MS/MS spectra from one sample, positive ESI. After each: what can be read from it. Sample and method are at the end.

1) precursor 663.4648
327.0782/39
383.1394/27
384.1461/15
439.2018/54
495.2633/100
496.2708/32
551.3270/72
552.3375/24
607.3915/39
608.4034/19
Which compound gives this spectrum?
[M+H]+ of C42H63O4P, probably Tris(2,4-di-tert-butylphenyl)phosphate, CC(C)(C)c1ccc(OP(=O)(Oc2ccc(C(C)(C)C)cc2C(C)(C)C)Oc2ccc(C(C)(C)C)cc2C(C)(C)C)c(C(C)(C)C)c1. Likely class: Organic phosphoric acids and derivatives. Retention 9.6 min.
Peak assignments: 383.1394: C22H24O4P+; 439.2018: C26H32O4P+; 495.2633: C30H40O4P+; 551.3270: C34H48O4P+; 607.3915: C38H56O4P+
Structure candidates for C42H63O4P [M+H]+, most likely first: Tris(2,4-di-tert-butylphenyl)phosphate, CC(C)(C)c1ccc(OP(=O)(Oc2ccc(C(C)(C)C)cc2C(C)(C)C)Oc2ccc(C(C)(C)C)cc2C(C)(C)C)c(C(C)(C)C)c1 (81%); not listed (19%)

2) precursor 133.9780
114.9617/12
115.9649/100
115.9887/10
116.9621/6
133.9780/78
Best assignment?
Likely inorganic or metal-containing ion. This scan alone may not settle the call. Retention 10.0 min.

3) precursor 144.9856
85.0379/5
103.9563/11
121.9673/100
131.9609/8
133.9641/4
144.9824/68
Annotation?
Ion formula probably C5H2N2NaS+. Much of the strong signal is not assigned to this ion. Retention 9.6 min.

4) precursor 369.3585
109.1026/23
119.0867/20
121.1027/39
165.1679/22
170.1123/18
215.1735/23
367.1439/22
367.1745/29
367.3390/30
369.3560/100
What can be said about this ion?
Low-mass fragments fit 121.1027 C9H13+, 109.1026 C8H13+. Retention 8.9 min.

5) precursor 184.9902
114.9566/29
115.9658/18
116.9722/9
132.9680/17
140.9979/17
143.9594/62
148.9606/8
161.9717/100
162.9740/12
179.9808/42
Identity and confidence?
Likely inorganic or metal-containing ion. Retention 10.0 min.

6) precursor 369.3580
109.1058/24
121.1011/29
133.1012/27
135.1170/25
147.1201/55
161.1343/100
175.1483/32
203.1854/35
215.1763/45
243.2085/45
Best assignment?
Ion formula probably C27H45+. This scan alone may not settle the call. Retention 9.3 min.

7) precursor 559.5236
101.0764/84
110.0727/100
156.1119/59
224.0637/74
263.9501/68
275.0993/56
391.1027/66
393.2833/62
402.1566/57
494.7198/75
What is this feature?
Ion formula probably C34H68N2NaO2+. Another ion of the same compound would help confirm this. Retention 9.7 min.

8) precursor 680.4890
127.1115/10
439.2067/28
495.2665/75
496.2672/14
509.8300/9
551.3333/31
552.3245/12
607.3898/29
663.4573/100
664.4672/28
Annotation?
[M+NH4]+ of C42H63O4P, probably Tris(2,4-di-tert-butylphenyl)phosphate, CC(C)(C)c1ccc(OP(=O)(Oc2ccc(C(C)(C)C)cc2C(C)(C)C)Oc2ccc(C(C)(C)C)cc2C(C)(C)C)c(C(C)(C)C)c1. Likely class: Organic phosphoric acids and derivatives. This scan alone may not settle the call. Retention 9.5 min.
Peak assignments: 127.1115: C8H15O+; 439.2067: C26H32O4P+; 495.2665: C30H40O4P+; 551.3333: C34H48O4P+; 552.3245: C33H47NO4P+; 607.3898: C38H56O4P+; 663.4573: C42H64O4P+
Structure candidates for C42H63O4P [M+NH4]+, most likely first: Tris(2,4-di-tert-butylphenyl)phosphate, CC(C)(C)c1ccc(OP(=O)(Oc2ccc(C(C)(C)C)cc2C(C)(C)C)Oc2ccc(C(C)(C)C)cc2C(C)(C)C)c(C(C)(C)C)c1 (74%); not listed (26%)

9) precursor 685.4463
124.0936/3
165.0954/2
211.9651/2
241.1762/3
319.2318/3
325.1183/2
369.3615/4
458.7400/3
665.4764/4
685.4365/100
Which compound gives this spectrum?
Ion formula probably C42H63NaO4P+. Another ion of the same compound would help confirm this. Retention 9.5 min.

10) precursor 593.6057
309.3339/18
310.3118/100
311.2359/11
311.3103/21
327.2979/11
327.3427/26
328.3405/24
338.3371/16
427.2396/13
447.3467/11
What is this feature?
Ion formula probably C38H77N2O2+. Retention 8.8 min.

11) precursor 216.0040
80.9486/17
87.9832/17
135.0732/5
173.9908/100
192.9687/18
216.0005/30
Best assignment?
Likely inorganic or metal-containing ion. This scan alone may not settle the call. Retention 9.7 min.

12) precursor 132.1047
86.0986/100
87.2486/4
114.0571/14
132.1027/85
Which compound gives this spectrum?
Likely formula C6H13NO2 ([M+H]+, ion C6H14NO2+). Retention 9.3 min.
Peak assignments: 86.0986: C5H12N+; 132.1027: precursor

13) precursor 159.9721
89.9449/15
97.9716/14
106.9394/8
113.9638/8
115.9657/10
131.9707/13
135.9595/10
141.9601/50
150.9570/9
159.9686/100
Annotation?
Likely inorganic or metal-containing ion. This scan alone may not settle the call. Retention 10.0 min.

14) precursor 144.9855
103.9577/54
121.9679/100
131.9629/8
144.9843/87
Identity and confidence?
Ion formula probably C5H2N2NaS+. This scan alone may not settle the call. Much of the strong signal is not assigned to this ion. Retention 9.1 min.

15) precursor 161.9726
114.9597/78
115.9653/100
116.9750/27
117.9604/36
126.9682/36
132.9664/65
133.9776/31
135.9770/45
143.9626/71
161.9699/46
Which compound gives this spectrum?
Likely inorganic or metal-containing ion. This scan alone may not settle the call. Retention 10.0 min.

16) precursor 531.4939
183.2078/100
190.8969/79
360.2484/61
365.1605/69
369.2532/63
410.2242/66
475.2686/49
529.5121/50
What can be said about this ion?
Ion formula probably C32H64N2NaO2+. Another ion of the same compound would help confirm this. Retention 9.6 min.

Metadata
Source: Homo sapiens
Acquired on: maXis
Study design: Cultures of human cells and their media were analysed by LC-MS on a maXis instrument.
Preparation in this study: Extraction followed a lab SOP for saliva extraction; LC-MS/MS on a maXis instrument.
Sample metadata: method: maXis; material: cell culture
Study: Human cell cultures
Keywords: cell cultures, media
Accession: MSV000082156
